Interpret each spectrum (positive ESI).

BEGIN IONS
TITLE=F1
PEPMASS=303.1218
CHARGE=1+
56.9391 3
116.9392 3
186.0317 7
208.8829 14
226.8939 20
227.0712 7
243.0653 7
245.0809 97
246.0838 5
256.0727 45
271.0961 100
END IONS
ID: Neutral losses: CH4O to 271.0961. Tentative formulas, best first: C17H19O5+ 0.68. If right, neutral C17H18O5, [M+H]+. Assuming C17H19O5+: peaks explained: 271.0961 C16H15O4+, 245.0809 C14H13O4+, 243.0653 C14H11O4+, 227.0712 C14H11O3+. RT = 5.2 min

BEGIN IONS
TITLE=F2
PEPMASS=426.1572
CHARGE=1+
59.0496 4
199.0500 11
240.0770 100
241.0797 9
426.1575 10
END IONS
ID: C24H20N5O3+; most likely C24H19N5O3 as [M+H]+. No structure assigned. Class: Diazanaphthalenes. RT = 5.2 min.
Chance of each structure for C24H21N5O4 [M+H-H2O]+: 0.07 Cottoquinazoline F, CC1NC2N(C1=O)c1ccccc1C21CC2C(=O)N(C)C(O1)c1nc3ccccc3c(=O)n12; 0.03 Fumiquinazoline, CC1NC2N(C1=O)c1ccccc1C21CC2C(=O)NC(C)(O1)c1nc3ccccc3c(=O)n12; 0.90 none of these
Peak assignments: 59.0496 C3H7O+; 199.0500 C11H7N2O2+; 240.0770 C13H10N3O2+; 426.1575 precursor

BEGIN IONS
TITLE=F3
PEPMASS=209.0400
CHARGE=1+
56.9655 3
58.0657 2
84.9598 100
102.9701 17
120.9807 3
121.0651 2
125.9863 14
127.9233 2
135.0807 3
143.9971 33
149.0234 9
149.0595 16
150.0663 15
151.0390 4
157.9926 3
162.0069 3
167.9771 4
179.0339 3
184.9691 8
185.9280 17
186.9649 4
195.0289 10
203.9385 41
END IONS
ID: Probably not a sample metabolite as such: calcium adduct ion, CaC5H15NO3S+. RT = 5.2 min

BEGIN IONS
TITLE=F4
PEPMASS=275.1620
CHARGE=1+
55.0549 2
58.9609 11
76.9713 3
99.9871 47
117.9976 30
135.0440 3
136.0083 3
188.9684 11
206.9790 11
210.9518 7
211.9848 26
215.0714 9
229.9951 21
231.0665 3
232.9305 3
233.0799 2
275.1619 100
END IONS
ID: Ion formula C15H24NaO3+; adduct and structure open. This ion alone may not settle the call. Some main peaks are unassigned, so the spectrum may be mixed. RT = 5.2 min

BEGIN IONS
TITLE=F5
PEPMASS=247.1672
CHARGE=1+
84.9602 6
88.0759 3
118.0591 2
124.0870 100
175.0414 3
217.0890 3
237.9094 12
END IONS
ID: Tentative composition C12H19N6+. RT = 5.2 min.
Peak assignments: 124.0870 C6H10N3+

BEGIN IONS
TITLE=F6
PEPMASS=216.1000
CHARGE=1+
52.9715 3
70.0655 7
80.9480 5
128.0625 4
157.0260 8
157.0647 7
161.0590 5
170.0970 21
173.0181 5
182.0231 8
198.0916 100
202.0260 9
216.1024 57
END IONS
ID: By mass alone: 70.0655 C4H8N+. RT = 5.3 min

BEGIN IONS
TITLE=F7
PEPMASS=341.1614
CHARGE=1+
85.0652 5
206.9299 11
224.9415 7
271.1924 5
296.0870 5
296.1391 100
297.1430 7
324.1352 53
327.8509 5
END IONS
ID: Neutral losses: NH3 to 324.1352, CH3NO to 296.1391. Tentative formulas, best first: C18H21N4O3+ 0.94. If right, neutral C18H20N4O3, [M+H]+. Assuming C18H21N4O3+: peaks explained: 324.1352 C18H18N3O3+, 296.1391 C17H18N3O2+, 85.0652 C5H9O+. RT = 5.4 min

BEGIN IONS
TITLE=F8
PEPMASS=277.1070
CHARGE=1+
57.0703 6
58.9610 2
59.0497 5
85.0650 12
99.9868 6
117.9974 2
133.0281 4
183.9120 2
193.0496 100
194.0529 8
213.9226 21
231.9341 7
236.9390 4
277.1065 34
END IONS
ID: Tentatively 7-[(3,3-dimethyloxiran-2-yl)methoxy]-6-methoxychromen-2-one, COc1cc2ccc(=O)oc2cc1OCC1OC1(C)C or a related isomer (C15H16O5, [M+H]+). Class: Coumarins and derivatives. RT = 5.5 min.
Peak assignments: 57.0703 C4H9+; 59.0497 C3H7O+; 85.0650 C5H9O+; 133.0281 C8H5O2+; 193.0496 C10H9O4+; 277.1065 precursor

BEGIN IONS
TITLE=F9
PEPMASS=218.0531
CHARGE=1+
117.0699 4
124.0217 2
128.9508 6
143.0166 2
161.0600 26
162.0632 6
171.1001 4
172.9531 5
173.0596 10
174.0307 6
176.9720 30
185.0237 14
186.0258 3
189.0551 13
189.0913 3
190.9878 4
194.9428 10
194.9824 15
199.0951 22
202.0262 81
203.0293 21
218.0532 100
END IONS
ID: [M+H]+ of C12H8O4; best candidate, uncertain: methoxsalen, COc1c2occc2cc2ccc(=O)oc12. Class: Coumarins and derivatives. What was isolated is the M+1 isotope of that ion. RT = 5.5 min

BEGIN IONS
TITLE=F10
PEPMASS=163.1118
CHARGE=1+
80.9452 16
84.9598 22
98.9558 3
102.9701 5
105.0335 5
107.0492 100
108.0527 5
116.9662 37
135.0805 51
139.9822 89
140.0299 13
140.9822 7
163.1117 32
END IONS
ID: Ion formula C11H15O+; adduct and structure open. RT = 5.6 min

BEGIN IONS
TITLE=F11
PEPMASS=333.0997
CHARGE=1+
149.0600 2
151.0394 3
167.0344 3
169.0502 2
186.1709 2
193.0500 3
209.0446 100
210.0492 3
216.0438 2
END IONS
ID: Tentatively sulochrin, COC(=O)c1cc(O)cc(OC)c1C(=O)c1c(O)cc(C)cc1O or a related isomer (C17H16O7, [M+H]+). Class: Benzene and substituted derivatives. RT = 5.7 min.
Chance of each structure for C17H16O7 [M+H]+: 0.17 sulochrin, COC(=O)c1cc(O)cc(OC)c1C(=O)c1c(O)cc(C)cc1O; 0.04 COC(=O)c1cc(OC)cc(O)c1C(=O)c1c(O)cc(C)cc1O; 0.04 COC(=O)c1cc(O)cc(OC)c1C(=O)c1c(O)ccc(C)c1O; 0.75 none of these
Peak assignments: 209.0446 C10H9O5+

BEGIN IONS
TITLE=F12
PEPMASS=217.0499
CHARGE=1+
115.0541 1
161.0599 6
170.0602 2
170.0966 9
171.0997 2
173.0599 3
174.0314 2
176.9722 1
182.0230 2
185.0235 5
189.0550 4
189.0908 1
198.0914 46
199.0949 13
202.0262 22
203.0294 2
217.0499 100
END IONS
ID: Ion formula C12H9O4+; adduct and structure open. RT = 5.7 min

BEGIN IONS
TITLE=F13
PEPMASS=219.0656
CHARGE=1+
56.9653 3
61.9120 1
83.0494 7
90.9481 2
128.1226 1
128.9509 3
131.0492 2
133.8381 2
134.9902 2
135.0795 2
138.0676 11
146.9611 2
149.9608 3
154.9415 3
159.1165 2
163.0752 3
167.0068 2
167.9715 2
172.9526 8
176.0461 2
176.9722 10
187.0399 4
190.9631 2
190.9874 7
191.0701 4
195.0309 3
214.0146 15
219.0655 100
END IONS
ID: Tentative composition C12H11O4+. This spectrum alone may not be enough to confirm it. RT = 5.9 min

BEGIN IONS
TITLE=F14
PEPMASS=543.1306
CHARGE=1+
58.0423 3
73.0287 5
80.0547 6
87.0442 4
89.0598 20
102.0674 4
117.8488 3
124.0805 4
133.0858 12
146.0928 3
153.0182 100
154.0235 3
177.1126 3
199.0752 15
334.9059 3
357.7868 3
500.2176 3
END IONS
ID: Tentatively Chamaejasmin, O=C1c2c(O)cc(O)cc2OC(c2ccc(O)cc2)C1C1C(=O)c2c(O)cc(O)cc2OC1c1ccc(O)cc1 or a related isomer (C30H22O10, [M+H]+). RT = 6.0 min.
Chance of each structure for C30H22O10 [M+H]+: 0.47 Chamaejasmin, O=C1c2c(O)cc(O)cc2OC(c2ccc(O)cc2)C1C1C(=O)c2c(O)cc(O)cc2OC1c1ccc(O)cc1; 0.20 O=C(c1c(O)cc(O)cc1O)C(c1coc2cc(O)cc(O)c2c1=O)C(c1ccc(O)cc1)c1ccc(O)cc1; 0.33 none of these
Peak assignments: 73.0287 C3H5O2+; 87.0442 C4H7O2+; 89.0598 C4H9O2+; 153.0182 C7H5O4+; 199.0752 C13H11O2+

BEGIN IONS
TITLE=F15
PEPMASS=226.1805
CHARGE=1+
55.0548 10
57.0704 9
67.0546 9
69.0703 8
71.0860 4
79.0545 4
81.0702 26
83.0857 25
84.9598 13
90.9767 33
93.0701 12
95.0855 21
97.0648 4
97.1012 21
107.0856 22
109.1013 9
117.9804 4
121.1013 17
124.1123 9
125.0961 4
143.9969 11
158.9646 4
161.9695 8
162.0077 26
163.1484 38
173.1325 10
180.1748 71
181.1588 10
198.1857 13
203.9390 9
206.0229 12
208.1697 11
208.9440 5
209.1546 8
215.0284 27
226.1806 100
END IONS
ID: Tentative composition C13H24NO2+. RT = 6.0 min.
Peak assignments: 55.0548 C4H7+; 57.0704 C4H9+; 67.0546 C5H7+; 69.0703 C5H9+; 71.0860 C5H11+; 79.0545 C6H7+; 81.0702 C6H9+; 83.0857 C6H11+; 93.0701 C7H9+; 95.0855 C7H11+; 97.0648 C6H9O+; 97.1012 C7H13+; 107.0856 C8H11+; 109.1013 C8H13+; 121.1013 C9H13+; 124.1123 C8H14N+; 125.0961 C8H13O+; 163.1484 C12H19+; 173.1325 C13H17+; 180.1748 C12H22N+; 181.1588 C12H21O+; 198.1857 C12H24NO+; 208.1697 C13H22NO+; 209.1546 C13H21O2+; 226.1806 precursor

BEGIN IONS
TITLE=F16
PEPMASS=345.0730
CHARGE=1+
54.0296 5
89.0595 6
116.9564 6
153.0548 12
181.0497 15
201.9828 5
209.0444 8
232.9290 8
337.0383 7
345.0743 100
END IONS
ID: Ion formula C19H14NaO5+; adduct and structure open. This ion alone may not settle the call. RT = 6.1 min

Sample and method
MS platform: Q-Exactive plus
Run details: run type: standard; dose: concentration level 2; material: NIH standard mixture; method: MS1 resolution 17K, TOP4
Title: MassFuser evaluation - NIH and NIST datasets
